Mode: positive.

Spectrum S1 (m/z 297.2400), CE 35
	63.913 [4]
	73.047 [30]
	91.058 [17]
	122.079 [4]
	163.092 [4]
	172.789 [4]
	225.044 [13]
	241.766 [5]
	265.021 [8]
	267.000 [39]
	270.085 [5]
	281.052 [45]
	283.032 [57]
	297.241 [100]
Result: The ion is C16H34NaO3+. This ion alone may not settle the call. Much of the strong signal is not assigned to this ion. The spectrum may be mixed. RT = 126 s

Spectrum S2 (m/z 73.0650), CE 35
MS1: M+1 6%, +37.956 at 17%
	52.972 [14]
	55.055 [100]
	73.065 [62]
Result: The ion is C4H9O+. Estimated probability 0.99. RT = 126 s.
Assigned peaks: 73.065 precursor; 55.055 C4H7+ loss of H2O
Ranked candidates for C4H8O [M+H]+: 2-methylpropanal, CC(C)C=O, p=14%; Butanone, CCC(C)=O, p=7%; Butanal, CCCC=O, p=3%; not listed, p=76%

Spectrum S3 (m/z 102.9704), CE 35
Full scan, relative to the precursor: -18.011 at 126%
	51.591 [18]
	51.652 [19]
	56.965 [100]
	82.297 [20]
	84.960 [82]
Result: Likely inorganic or metal-containing ion. Estimated probability 0.80. RT = 126 s

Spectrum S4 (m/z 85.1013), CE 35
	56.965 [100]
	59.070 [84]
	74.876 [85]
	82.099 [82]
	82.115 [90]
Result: Tentative composition C6H13+. Much of the strong signal is not assigned to this ion. The spectrum may be mixed. RT = 127 s

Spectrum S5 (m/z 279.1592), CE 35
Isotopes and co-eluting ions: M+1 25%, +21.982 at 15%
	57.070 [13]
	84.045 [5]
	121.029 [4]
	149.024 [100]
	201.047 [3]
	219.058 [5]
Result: Likely Dibutyl phthalate, CCCCOC(=O)c1ccccc1C(=O)OCCCC or a close isomer (C16H22O4, [M+H]+). Estimated probability 0.82. RT = 129 s.
Assigned peaks: 149.024 C8H5O3+; 121.029 C7H5O2+; 57.070 C4H9+
Ranked candidates for C16H22O4 [M+H]+: Dibutyl phthalate, CCCCOC(=O)c1ccccc1C(=O)OCCCC, p=82%; Diisobutyl phthalate, CC(C)COC(=O)c1ccccc1C(=O)OCC(C)C, p=6%; not listed, p=12%

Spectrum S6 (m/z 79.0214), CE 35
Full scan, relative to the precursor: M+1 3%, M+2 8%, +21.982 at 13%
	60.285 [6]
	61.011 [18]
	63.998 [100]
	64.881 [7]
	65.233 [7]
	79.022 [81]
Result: Best structure, with high confidence: Dimethyl sulfoxide, C[S+](C)[O-] (C2H6OS, [M+H]+). Estimated probability 0.90. RT = 130 s.
Assigned peaks: 79.022 precursor; 61.011 C2H5S+ loss of H2O
Ranked candidates for C2H6OS [M+H]+: Dimethyl sulfoxide, C[S+](C)[O-], p=90%; not listed, p=10%

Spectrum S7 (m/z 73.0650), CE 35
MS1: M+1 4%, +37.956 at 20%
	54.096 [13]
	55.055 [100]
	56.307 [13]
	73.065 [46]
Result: Likely formula C4H8O ([M+H]+, ion C4H9O+). This scan alone may not settle the call. Estimated probability 0.90. RT = 131 s.
Assigned peaks: 73.065 precursor; 55.055 C4H7+ loss of H2O
Ranked candidates for C4H8O [M+H]+: Butanone, CCC(C)=O, p=28%; 2-methylpropanal, CC(C)C=O, p=12%; Tetrahydrofuran, C1CCOC1, p=6%; 3-Buten-1-ol, C=CCCO, p=5%; Cyclobutanol, OC1CCC1, p=3%; not listed, p=46%

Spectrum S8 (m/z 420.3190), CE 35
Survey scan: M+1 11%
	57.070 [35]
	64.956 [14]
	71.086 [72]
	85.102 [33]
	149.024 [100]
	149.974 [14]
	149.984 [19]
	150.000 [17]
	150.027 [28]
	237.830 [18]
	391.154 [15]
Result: [M+H]+ of C26H42O4; a weak lead is Diisononyl phthalate, CC(C)CCCCCCOC(=O)c1ccccc1C(=O)OCCCCCCC(C)C or something close to it. The selected precursor is its M+1 isotope peak. Estimated probability 0.54. RT = 132 s

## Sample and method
Organism: Vibrio cholerae
Mass spectrometer: Thermo Fusion Orbitrap
Study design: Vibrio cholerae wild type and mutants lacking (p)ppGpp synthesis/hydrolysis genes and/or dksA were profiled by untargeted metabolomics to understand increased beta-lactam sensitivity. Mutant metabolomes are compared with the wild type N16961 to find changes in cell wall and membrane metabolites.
Method: rp pos
Strain: N16961 background
Material: bacterial cells
Project: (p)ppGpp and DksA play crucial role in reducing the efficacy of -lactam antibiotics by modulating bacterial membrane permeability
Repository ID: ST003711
